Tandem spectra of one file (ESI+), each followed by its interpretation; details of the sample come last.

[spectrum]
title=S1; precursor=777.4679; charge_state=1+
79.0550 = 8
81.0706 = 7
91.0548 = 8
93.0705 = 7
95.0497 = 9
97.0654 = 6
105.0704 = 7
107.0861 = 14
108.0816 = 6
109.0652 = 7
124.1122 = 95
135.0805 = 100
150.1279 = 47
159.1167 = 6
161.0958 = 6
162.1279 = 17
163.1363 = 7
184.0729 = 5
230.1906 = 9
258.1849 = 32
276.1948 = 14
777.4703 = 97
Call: By mass alone: 162.1279 C11H16N+, 150.1279 C10H16N+, 135.0805 C9H11O+, 124.1122 C8H14N+, 109.0652 C7H9O+, 107.0861 C8H11+, 105.0704 C8H9+, 97.0654 C6H9O+, 95.0497 C6H7O+, 93.0705 C7H9+, 91.0548 C7H7+, 81.0706 C6H9+, 79.0550 C6H7+. Formula: undetermined. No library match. Eluted at 566 s.

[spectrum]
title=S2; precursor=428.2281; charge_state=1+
119.0857 = 31 [C9H11+]
147.0803 = 27 [C10H11O+]
161.0958 = 28 [C11H13O+]
173.0962 = 28 [C12H13O+]
199.1120 = 28 [C14H15O+]
213.1274 = 34 [C15H17O+]
227.1071 = 38 [C15H15O2+]
241.1227 = 49
245.1169 = 34
259.1332 = 61
269.1175 = 33
273.1488 = 36
287.1282 = 63
301.1437 = 76 [C18H21O4+ (loss of C3H13NO4)]
305.1387 = 32
315.1230 = 33 [C18H19O5+ (loss of C3H15NO3)]
319.1538 = 77
329.1382 = 37 [C19H21O5+ (loss of C2H13NO3)]
333.1700 = 38 [C19H25O5+ (loss of C2H9NO3)]
347.1486 = 100
361.1639 = 43
379.1753 = 92 [C20H27O7+ (loss of CH7NO)]
Call: Likely formula C21H30O8 ([M+NH4]+, ion C21H34NO8+). Eluted at 563 s.

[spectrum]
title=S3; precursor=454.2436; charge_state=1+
95.0496 = 35 [C6H7O+]
107.0859 = 40 [C8H11+]
119.0856 = 49 [C9H11+]
121.1014 = 37 [C9H13+]
133.1015 = 42 [C10H13+]
135.0806 = 36 [C9H11O+]
145.1010 = 35 [C11H13+]
243.1380 = 33 [C16H19O2+]
267.1393 = 46
285.1498 = 55
295.1340 = 33
299.1653 = 55
313.1447 = 49
327.1605 = 79 [C20H23O4+ (loss of C3H13NO4)]
345.1713 = 65 [C20H25O5+ (loss of C3H11NO3)]
355.1553 = 38 [C21H23O5+ (loss of C2H13NO3)]
359.1865 = 58 [C21H27O5+ (loss of C2H9NO3)]
373.1656 = 59 [C21H25O6+ (loss of C2H11NO2)]
377.1987 = 41
387.1795 = 72
405.1935 = 100
419.2078 = 39 [C23H31O7+ (loss of H2O + NH3)]
Call: Likely formula C23H32O8 ([M+NH4]+, ion C23H36NO8+). Eluted at 570 s.

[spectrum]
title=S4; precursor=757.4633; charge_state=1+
98.0955 = 2
112.1110 = 3
248.2007 = 4 [C16H26NO+]
643.4114 = 2 [C40H55N2O5+ (loss of C2H10O5)]
661.4214 = 6 [C40H57N2O6+ (loss of C2H8O4)]
679.4316 = 17
697.4423 = 33 [C40H61N2O8+ (loss of C2H4O2)]
739.4530 = 12 [C42H63N2O9+ (loss of H2O)]
757.4636 = 100 [C42H65N2O10+ precursor]
Call: Likely formula C42H64N2O10 ([M+H]+, ion C42H65N2O10+). Eluted at 563 s.
Structure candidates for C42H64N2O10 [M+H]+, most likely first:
- CNCCNCC1(O)C2OC(=O)C=C2C2C(CC3(O)C2(C)CCC2C3(O)CC3CC(C(C)C4CCCC4)CCC4C(O)CCC2(C=O)C34OC(C)=O)C1O (in silico), p=5%
- CNCCNCC1(O)C2OC(=O)C=C2C2C(CC3(OC(C)=O)C2(C)CCC2C3(O)CC3CC(C(C)C4CCCC4)CCC4C(O)CCC2(C=O)C34O)C1O (in silico), p=3%
- CNCCNCC1(O)C2OC(=O)C=C2C2C(CC3(O)C2(C)CCC2C3(O)CC3CC(C(C)C4CCCC4)CCC4C(OC(C)=O)CCC2(C=O)C34O)C1O (in silico), p=3%
- other, p=89%

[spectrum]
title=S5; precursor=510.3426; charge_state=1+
86.0970 = 4 [C5H12N+]
104.1074 = 100 [C5H14NO+]
132.1020 = 22 [C6H14NO2+]
178.1073 = 6 [C7H16NO4+]
412.2169 = 4
510.3433 = 69 [C28H48NO7+ precursor]
Call: [M+H]+ of C28H47NO7; probably LDGCC 18:4, CCC=CCC=CCC=CCC=CCCCCC(=O)OCC(O)COC(OCC[N+](C)(C)C)C(=O)[O-] or a near isomer. Eluted at 575 s.

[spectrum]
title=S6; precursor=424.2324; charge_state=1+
107.0859 = 31 [C8H11+]
109.0649 = 27 [C7H9O+]
119.0856 = 41 [C9H11+]
133.1012 = 28 [C10H13+]
173.0959 = 27 [C12H13O+]
241.1229 = 26
255.1377 = 31
269.1528 = 30
287.1283 = 33
292.2996 = 100
297.1488 = 47 [C19H21O3+ (loss of C3H13NO4)]
301.1440 = 27
315.1230 = 31
315.1600 = 50 [C19H23O4+ (loss of C3H11NO3)]
329.1751 = 47 [C20H25O4+ (loss of C2H9NO3)]
343.1543 = 35 [C20H23O5+ (loss of C2H11NO2)]
347.1859 = 36 [C20H27O5+ (loss of C2H7NO2)]
357.1700 = 53 [C21H25O5+ (loss of CH9NO2)]
375.1420 = 30
375.1810 = 74 [C21H27O6+ (loss of CH7NO)]
389.1941 = 33
407.2097 = 31
Call: Likely formula C22H30O7 ([M+NH4]+, ion C22H34NO7+). Eluted at 570 s.

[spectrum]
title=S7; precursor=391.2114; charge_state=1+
93.0704 = 6 [C7H9+]
95.0860 = 6 [C7H11+]
105.0703 = 6 [C8H9+]
107.0859 = 6 [C8H11+]
115.0755 = 6 [C6H11O2+]
119.0858 = 6 [C9H11+]
133.1012 = 6 [C10H13+]
143.0705 = 6 [C7H11O3+]
149.0234 = 100 [C8H5O3+]
167.0339 = 6 [C8H7O4+]
211.1120 = 5 [C15H15O+ (loss of C7H16O5)]
257.1538 = 6 [C17H21O2+ (loss of C5H10O4)]
271.1681 = 5
281.1533 = 5
285.1483 = 9 [C18H21O3+ (loss of C4H10O3)]
299.1641 = 18 [C19H23O3+ (loss of C3H8O3)]
309.1483 = 5
327.1592 = 14 [C20H23O4+ (loss of C2H8O2)]
331.1901 = 6
341.1745 = 6
359.1854 = 11 [C21H27O5+ (loss of CH4O)]
391.2122 = 7 [C22H31O6+ precursor]
Call: Likely formula C22H30O6 ([M+H]+, ion C22H31O6+). Eluted at 575 s.

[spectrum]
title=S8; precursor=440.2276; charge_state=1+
105.0703 = 27 [C8H9+]
107.0861 = 32 [C8H11+]
109.0650 = 32 [C7H9O+]
157.1014 = 31 [C12H13+]
171.1167 = 31 [C13H15+]
211.1125 = 29 [C15H15O+]
225.1279 = 28 [C16H17O+]
229.1225 = 29 [C15H17O2+]
253.1227 = 39
271.1328 = 48
285.1481 = 42
299.1280 = 49
303.1591 = 35 [C18H23O4+ (loss of C4H11NO4)]
313.1432 = 60
331.1542 = 73 [C19H23O5+ (loss of C3H11NO3)]
341.1381 = 32
345.1692 = 52
359.1488 = 54 [C20H23O6+ (loss of C2H11NO2)]
363.1800 = 47
373.1624 = 43
373.2051 = 31
391.1746 = 100
Call: Likely formula C22H30O8 ([M+NH4]+, ion C22H34NO8+). Eluted at 574 s.

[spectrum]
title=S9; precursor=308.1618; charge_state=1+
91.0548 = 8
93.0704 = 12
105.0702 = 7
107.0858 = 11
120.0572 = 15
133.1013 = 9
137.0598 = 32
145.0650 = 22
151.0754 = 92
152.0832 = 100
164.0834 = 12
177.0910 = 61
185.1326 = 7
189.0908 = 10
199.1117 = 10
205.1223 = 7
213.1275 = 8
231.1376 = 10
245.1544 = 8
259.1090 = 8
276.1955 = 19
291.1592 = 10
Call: By mass alone: 133.1013 C10H13+, 107.0858 C8H11+, 105.0702 C8H9+, 93.0704 C7H9+, 91.0548 C7H7+. Formula: undetermined. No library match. Eluted at 562 s.

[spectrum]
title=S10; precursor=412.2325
93.0704 = 44 [C7H9+]
105.0703 = 29 [C8H9+]
107.0858 = 29 [C8H11+]
112.0760 = 38
119.0857 = 39 [C9H11+]
133.1014 = 33 [C10H13+]
183.1859 = 34
215.1070 = 29 [C14H15O2+ (loss of C7H19NO5)]
243.1379 = 34
257.1532 = 34
285.1493 = 40 [C18H21O3+ (loss of C3H13NO4)]
303.1233 = 31
303.1594 = 44 [C18H23O4+ (loss of C3H11NO3)]
317.1754 = 47 [C19H25O4+ (loss of C2H9NO3)]
331.1546 = 36 [C19H23O5+ (loss of C2H11NO2)]
335.1858 = 37 [C19H27O5+ (loss of C2H7NO2)]
345.1698 = 53 [C20H25O5+ (loss of CH9NO2)]
349.3217 = 34
363.1418 = 31
363.1808 = 74 [C20H27O6+ (loss of CH7NO)]
367.3318 = 100
377.1953 = 30
Call: Composition C21H34NO7+; not identified further. Eluted at 571 s.

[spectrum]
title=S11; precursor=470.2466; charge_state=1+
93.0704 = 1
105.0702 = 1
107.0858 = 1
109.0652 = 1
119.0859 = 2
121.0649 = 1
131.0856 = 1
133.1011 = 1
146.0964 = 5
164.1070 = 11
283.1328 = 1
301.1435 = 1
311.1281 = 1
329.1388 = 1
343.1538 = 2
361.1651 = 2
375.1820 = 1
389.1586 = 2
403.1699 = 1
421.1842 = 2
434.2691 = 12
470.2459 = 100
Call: By mass alone: 164.1070 C10H14NO+, 146.0964 C10H12N+, 133.1011 C10H13+, 131.0856 C10H11+, 121.0649 C8H9O+, 119.0859 C9H11+, 109.0652 C7H9O+, 107.0858 C8H11+, 105.0702 C8H9+, 93.0704 C7H9+. Formula: undetermined. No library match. Eluted at 559 s.

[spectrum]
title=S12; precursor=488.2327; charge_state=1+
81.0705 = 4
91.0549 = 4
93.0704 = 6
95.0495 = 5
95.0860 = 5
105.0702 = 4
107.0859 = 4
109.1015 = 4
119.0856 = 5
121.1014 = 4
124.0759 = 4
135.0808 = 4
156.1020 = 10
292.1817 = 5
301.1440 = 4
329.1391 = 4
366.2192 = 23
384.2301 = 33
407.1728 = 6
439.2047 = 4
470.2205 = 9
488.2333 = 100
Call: By mass alone: 156.1020 C8H14NO2+, 135.0808 C9H11O+, 124.0759 C7H10NO+, 121.1014 C9H13+, 119.0856 C9H11+, 109.1015 C8H13+, 107.0859 C8H11+, 105.0702 C8H9+, 95.0860 C7H11+, 95.0495 C6H7O+, 93.0704 C7H9+, 91.0549 C7H7+, 81.0705 C6H9+. Formula: undetermined. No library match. Eluted at 565 s.

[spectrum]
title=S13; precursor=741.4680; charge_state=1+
91.0549 = 2 [C7H7+]
93.0705 = 2 [C7H9+]
95.0498 = 3 [C6H7O+]
105.0702 = 3 [C8H9+]
109.0655 = 4 [C7H9O+]
119.0864 = 2 [C9H11+]
131.0863 = 2 [C10H11+]
135.0810 = 2 [C9H11O+]
159.1174 = 2 [C12H15+]
161.0969 = 3 [C11H13O+]
170.1179 = 3 [C9H16NO2+]
171.1181 = 2 [C13H15+]
173.0967 = 3 [C12H13O+]
201.0917 = 2 [C13H13O2+]
230.2476 = 20 [C14H32NO+]
231.2522 = 7
645.4275 = 4 [C40H57N2O5+ (loss of C2H8O4)]
663.4356 = 7 [C37H61NO9+•]
681.4494 = 17 [C40H61N2O7+ (loss of C2H4O2)]
709.4451 = 2 [C41H61N2O8+ (loss of CH4O)]
723.4581 = 14 [C42H63N2O8+ (loss of H2O)]
741.4697 = 100 [C42H65N2O9+ precursor]
Call: Ion formula probably C42H65N2O9+. Eluted at 560 s.
Structure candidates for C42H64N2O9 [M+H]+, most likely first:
- pinnatoxin B, C=C1CCCC2=NCC(C)C(C)CC23CCC(C(N)C(=O)O)=CC3C2OC3(CC4CCCC5(CCC6(OC(CCC6(C)O)C1)O5)O4)CC(C)C(O)C2O3, p=10%
- CC(=O)OC(CCCC(C)O)CC(OC(=O)C12CCCCC1CCC(=O)N2)C1(Cc2ccc(O)c3c2CC(C2(CO)CCCCC2)CO3)CCNCC1 (in silico), p=3%
- other, p=87%

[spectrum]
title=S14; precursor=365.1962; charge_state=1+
95.0860 = 52 [C7H11+]
107.0858 = 58 [C8H11+]
119.0857 = 49 [C9H11+]
121.1014 = 48 [C9H13+]
145.1009 = 51 [C11H13+]
157.1009 = 55 [C12H13+]
159.1169 = 50 [C12H15+]
171.1166 = 60 [C13H15+ (loss of C7H14O6)]
185.0964 = 48 [C13H13O+ (loss of C7H16O5)]
185.1326 = 55 [C14H17+ (loss of C6H12O6)]
213.1269 = 60
217.1221 = 52 [C14H17O2+ (loss of C6H12O4)]
227.1429 = 75 [C16H19O+ (loss of C4H10O5)]
231.1378 = 50 [C15H19O2+ (loss of C5H10O4)]
245.1175 = 48 [C15H17O3+ (loss of C5H12O3)]
245.1540 = 67 [C16H21O2+ (loss of C4H8O4)]
255.1383 = 93 [C17H19O2+ (loss of C3H10O4)]
273.1487 = 86 [C17H21O3+ (loss of C3H8O3)]
287.1644 = 100 [C18H23O3+ (loss of C2H6O3)]
305.1753 = 59 [C18H25O4+ (loss of C2H4O2)]
315.1588 = 60
333.1697 = 77 [C19H25O5+ (loss of CH4O)]
Call: Likely formula C20H28O6 ([M+H]+, ion C20H29O6+). Eluted at 576 s.

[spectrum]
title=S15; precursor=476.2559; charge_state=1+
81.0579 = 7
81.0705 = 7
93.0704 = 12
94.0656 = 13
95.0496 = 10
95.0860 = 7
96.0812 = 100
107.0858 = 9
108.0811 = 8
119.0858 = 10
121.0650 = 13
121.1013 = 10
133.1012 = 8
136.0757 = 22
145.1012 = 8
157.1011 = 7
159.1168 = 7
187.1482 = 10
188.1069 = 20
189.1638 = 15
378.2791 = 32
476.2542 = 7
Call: By mass alone: 159.1168 C12H15+, 145.1012 C11H13+, 136.0757 C8H10NO+, 133.1012 C10H13+, 121.1013 C9H13+, 121.0650 C8H9O+, 119.0858 C9H11+, 108.0811 C7H10N+, 107.0858 C8H11+, 96.0812 C6H10N+, 95.0860 C7H11+, 95.0496 C6H7O+, 94.0656 C6H8N+, 93.0704 C7H9+, 81.0705 C6H9+. Candidate ion formulas, none certain: C26H39NO5P+ 0.38. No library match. Eluted at 570 s.

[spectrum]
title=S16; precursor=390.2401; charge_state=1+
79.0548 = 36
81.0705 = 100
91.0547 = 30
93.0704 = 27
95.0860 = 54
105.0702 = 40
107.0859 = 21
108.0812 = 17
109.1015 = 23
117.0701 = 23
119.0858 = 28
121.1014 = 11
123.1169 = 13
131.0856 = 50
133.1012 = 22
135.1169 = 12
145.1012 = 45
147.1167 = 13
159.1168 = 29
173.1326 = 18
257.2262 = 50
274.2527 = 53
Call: By mass alone: 173.1326 C13H17+, 159.1168 C12H15+, 145.1012 C11H13+, 135.1169 C10H15+, 133.1012 C10H13+, 131.0856 C10H11+, 123.1169 C9H15+, 121.1014 C9H13+, 119.0858 C9H11+, 117.0701 C9H9+, 109.1015 C8H13+, 108.0812 C7H10N+, 107.0859 C8H11+, 105.0702 C8H9+, 95.0860 C7H11+, 93.0704 C7H9+, 91.0547 C7H7+, 81.0705 C6H9+, 79.0548 C6H7+. Formula: undetermined. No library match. Eluted at 564 s.

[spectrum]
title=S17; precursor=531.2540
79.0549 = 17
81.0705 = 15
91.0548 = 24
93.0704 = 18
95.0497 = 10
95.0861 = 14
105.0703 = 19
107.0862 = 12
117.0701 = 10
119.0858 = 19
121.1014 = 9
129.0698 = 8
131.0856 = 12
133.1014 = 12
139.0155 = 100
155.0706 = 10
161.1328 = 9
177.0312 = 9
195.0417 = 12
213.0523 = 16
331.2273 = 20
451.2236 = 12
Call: By mass alone: 161.1328 C12H17+, 155.0706 C8H11O3+, 133.1014 C10H13+, 131.0856 C10H11+, 129.0698 C10H9+, 121.1014 C9H13+, 119.0858 C9H11+, 117.0701 C9H9+, 107.0862 C8H11+, 105.0703 C8H9+, 95.0861 C7H11+, 95.0497 C6H7O+, 93.0704 C7H9+, 91.0548 C7H7+, 81.0705 C6H9+, 79.0549 C6H7+. Formula: undetermined. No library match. Eluted at 563 s.

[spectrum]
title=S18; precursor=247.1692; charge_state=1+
105.0702 = 15 [C8H9+ (loss of C8H14O2)]
119.0857 = 16 [C9H11+ (loss of C7H12O2)]
124.0871 = 100
131.0856 = 19 [C10H11+ (loss of C6H12O2)]
133.1014 = 15 [C10H13+ (loss of C6H10O2)]
145.1012 = 63 [C11H13+ (loss of C5H10O2)]
149.0959 = 15 [C10H13O+ (loss of C6H10O)]
159.0809 = 18 [C11H11O+ (loss of C5H12O)]
159.1169 = 52 [C12H15+ (loss of C4H8O2)]
173.0960 = 45 [C12H13O+ (loss of C4H10O)]
173.1329 = 18 [C13H17+ (loss of C3H6O2)]
187.1117 = 72 [C13H15O+ (loss of C3H8O)]
187.1478 = 18 [C14H19+ (loss of C2H4O2)]
191.1064 = 17 [C12H15O2+ (loss of C4H8)]
201.1277 = 20 [C14H17O+ (loss of C2H6O)]
201.1637 = 30 [C15H21+ (loss of CH2O2)]
205.1224 = 18 [C13H17O2+ (loss of C3H6)]
215.1067 = 60
219.1375 = 17
229.1221 = 22
229.1579 = 14
247.1697 = 92 [C16H23O2+ precursor]
Call: Composition C16H23O2+; not identified further. Eluted at 569 s.

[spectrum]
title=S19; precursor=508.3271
81.0706 = 9 [C6H9+]
91.0547 = 9 [C7H7+]
93.0704 = 13 [C7H9+]
95.0496 = 11 [C6H7O+]
95.0860 = 12 [C7H11+]
104.1074 = 100 [C5H14NO+]
105.0703 = 12 [C8H9+]
107.0860 = 13 [C8H11+]
109.0652 = 12 [C7H9O+]
109.1016 = 11 [C8H13+]
110.0967 = 18 [C7H12N+]
119.0858 = 14 [C9H11+]
121.1016 = 11 [C9H13+]
132.1019 = 18 [C6H14NO2+]
133.1013 = 11 [C10H13+]
145.1013 = 9 [C11H13+]
147.0804 = 10 [C10H11O+]
434.2514 = 12
459.1964 = 10
470.2405 = 32
472.2440 = 49
508.3287 = 62 [C28H46NO7+ precursor]
Call: Ion formula probably C28H46NO7+. This scan alone may not settle the call. Eluted at 575 s.

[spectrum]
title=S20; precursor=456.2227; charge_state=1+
107.0861 = 48 [C8H11+]
119.0856 = 53 [C9H11+]
131.0857 = 52 [C10H11+]
227.1073 = 47 [C15H15O2+]
241.1228 = 54 [C16H17O2+]
259.1328 = 47 [C16H19O3+ (loss of C6H15NO6)]
287.1280 = 63
297.1488 = 56 [C19H21O3+ (loss of C3H13NO6)]
301.1437 = 54
315.1225 = 49
315.1596 = 50 [C19H23O4+ (loss of C3H11NO5)]
329.1382 = 63 [C19H21O5+ (loss of C3H13NO4)]
329.1751 = 62 [C20H25O4+ (loss of C2H9NO5)]
347.1490 = 68 [C19H23O6+ (loss of C3H11NO3)]
347.1841 = 44
361.1655 = 52 [C20H25O6+ (loss of C2H9NO3)]
361.2010 = 50 [C21H29O5+ (loss of CH5NO4)]
375.1404 = 64
379.1751 = 49 [C20H27O7+ (loss of C2H7NO2)]
389.1992 = 66
407.1643 = 100
407.2094 = 46
Call: Likely formula C22H30O9 ([M+NH4]+, ion C22H34NO9+). Eluted at 558 s.

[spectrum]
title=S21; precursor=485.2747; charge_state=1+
79.0550 = 32 [C6H7+]
81.0706 = 56 [C6H9+]
91.0547 = 40 [C7H7+]
93.0704 = 57 [C7H9+]
95.0495 = 39 [C6H7O+]
95.0860 = 49 [C7H11+]
105.0703 = 70 [C8H9+]
107.0857 = 48 [C8H11+]
109.0653 = 36 [C7H9O+]
109.1013 = 33 [C8H13+]
112.1124 = 38
119.0861 = 63 [C9H11+]
121.1015 = 63 [C9H13+]
131.0854 = 55 [C10H11+]
133.1013 = 100 [C10H13+]
145.1012 = 63 [C11H13+]
147.1168 = 60 [C11H15+]
149.0964 = 34 [C10H13O+]
157.1009 = 37 [C12H13+]
159.1171 = 32 [C12H15+]
171.1164 = 50 [C13H15+]
213.1642 = 47 [C16H21+]
Call: Tentatively the lipid MGMG 16:4 (C25H40O9, [M+H]+). Eluted at 560 s.

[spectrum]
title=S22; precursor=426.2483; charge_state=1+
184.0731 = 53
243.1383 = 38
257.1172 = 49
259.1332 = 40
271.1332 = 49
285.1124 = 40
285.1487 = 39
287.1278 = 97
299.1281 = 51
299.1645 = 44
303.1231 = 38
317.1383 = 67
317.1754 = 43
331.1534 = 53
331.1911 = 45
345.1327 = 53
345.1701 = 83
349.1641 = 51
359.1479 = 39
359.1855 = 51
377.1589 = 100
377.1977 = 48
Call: Formula: undetermined. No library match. Eluted at 555 s.

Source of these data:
Source given for the study: environmental samples
Mass spectrometer: Q Exactive
This injection: setting: California Current Ecosystem, open ocean; material: seawater dissolved organic matter; extract: solid-phase extraction, PPL cartridge
Dataset: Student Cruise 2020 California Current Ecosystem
